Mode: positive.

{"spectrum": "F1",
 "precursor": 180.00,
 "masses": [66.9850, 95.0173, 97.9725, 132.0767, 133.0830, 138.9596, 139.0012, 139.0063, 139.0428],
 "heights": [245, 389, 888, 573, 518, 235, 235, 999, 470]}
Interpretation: Reads as inorganic or metal-containing ion. This scan alone may not settle the call. RT 7.6 min.

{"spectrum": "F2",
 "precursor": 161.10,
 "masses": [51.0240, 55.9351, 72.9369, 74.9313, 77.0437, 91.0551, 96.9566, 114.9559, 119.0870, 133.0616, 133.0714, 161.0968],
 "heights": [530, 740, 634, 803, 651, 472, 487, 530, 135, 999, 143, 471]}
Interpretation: Reads as inorganic or metal-containing ion. This scan alone may not settle the call. RT 7.6 min.

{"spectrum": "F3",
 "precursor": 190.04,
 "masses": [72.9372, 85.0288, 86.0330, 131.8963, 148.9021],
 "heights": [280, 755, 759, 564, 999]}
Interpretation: Reads as inorganic or metal-containing ion. This scan alone may not settle the call. RT 7.6 min.

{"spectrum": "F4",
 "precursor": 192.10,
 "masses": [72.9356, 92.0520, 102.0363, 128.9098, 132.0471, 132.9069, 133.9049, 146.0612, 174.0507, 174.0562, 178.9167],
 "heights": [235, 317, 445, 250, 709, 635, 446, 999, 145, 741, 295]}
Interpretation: Reads as inorganic or metal-containing ion. This scan alone may not settle the call. RT 7.6 min.

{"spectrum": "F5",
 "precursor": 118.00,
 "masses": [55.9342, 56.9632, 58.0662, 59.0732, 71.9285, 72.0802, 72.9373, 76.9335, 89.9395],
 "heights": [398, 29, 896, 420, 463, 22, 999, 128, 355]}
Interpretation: Reads as inorganic or metal-containing ion. RT 7.6 min.

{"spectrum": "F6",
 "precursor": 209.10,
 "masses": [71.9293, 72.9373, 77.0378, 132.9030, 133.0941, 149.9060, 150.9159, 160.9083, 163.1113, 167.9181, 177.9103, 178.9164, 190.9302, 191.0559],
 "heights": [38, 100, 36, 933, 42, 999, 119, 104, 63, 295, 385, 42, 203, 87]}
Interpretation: Reads as inorganic or metal-containing ion. RT 7.6 min.

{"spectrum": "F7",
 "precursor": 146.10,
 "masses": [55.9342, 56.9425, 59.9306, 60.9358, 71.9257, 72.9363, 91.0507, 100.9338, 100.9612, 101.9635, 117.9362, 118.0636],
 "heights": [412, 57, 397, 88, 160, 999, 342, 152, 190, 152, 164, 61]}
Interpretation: Reads as inorganic or metal-containing ion. RT 7.6 min.

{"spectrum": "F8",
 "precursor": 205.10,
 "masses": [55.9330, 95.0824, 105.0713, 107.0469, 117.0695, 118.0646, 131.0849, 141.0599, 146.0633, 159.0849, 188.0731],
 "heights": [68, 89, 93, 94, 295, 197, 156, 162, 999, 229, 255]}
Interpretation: Reads as inorganic or metal-containing ion. This scan alone may not settle the call. RT 7.6 min.

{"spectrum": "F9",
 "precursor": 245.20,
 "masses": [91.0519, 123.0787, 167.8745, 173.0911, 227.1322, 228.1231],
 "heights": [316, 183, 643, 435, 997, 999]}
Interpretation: Reads as inorganic or metal-containing ion. This scan alone may not settle the call. RT 7.6 min.

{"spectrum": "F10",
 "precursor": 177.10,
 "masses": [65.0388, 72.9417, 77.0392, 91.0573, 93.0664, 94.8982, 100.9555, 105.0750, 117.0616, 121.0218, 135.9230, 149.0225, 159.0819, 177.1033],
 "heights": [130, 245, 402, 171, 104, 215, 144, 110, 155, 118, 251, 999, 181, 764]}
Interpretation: Reads as inorganic or metal-containing ion. This scan alone may not settle the call. RT 7.6 min.

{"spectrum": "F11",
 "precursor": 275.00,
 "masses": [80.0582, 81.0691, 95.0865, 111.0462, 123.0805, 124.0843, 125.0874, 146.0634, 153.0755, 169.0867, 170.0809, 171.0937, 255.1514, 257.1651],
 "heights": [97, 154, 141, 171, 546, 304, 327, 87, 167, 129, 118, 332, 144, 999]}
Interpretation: Not annotated. RT 7.6 min.

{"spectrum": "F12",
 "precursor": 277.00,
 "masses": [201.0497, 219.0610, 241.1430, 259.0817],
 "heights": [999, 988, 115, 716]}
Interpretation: Reads as inorganic or metal-containing ion. This scan alone may not settle the call. RT 7.6 min.

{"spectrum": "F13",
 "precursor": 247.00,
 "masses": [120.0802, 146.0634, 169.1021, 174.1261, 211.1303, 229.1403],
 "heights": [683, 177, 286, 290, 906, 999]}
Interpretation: Reads as inorganic or metal-containing ion. This scan alone may not settle the call. RT 7.6 min.

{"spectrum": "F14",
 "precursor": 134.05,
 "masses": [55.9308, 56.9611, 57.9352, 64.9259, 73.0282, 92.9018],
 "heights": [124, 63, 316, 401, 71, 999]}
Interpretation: Reads as inorganic or metal-containing ion. RT 7.6 min.

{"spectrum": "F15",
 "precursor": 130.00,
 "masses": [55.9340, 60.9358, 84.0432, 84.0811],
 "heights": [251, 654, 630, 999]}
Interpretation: Reads as inorganic or metal-containing ion. This scan alone may not settle the call. RT 7.6 min.

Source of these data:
Organism or sample type: Mus musculus
Acquired on: ABI Sciex 5600 TripleTOF
Preparation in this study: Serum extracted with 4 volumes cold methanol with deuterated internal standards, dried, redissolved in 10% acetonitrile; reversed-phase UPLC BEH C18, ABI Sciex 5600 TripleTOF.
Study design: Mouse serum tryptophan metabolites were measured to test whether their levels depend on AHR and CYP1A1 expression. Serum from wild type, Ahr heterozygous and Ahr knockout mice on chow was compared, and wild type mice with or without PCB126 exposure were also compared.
Genotype: wild type
Material: serum
Treatment: none (chow diet)
This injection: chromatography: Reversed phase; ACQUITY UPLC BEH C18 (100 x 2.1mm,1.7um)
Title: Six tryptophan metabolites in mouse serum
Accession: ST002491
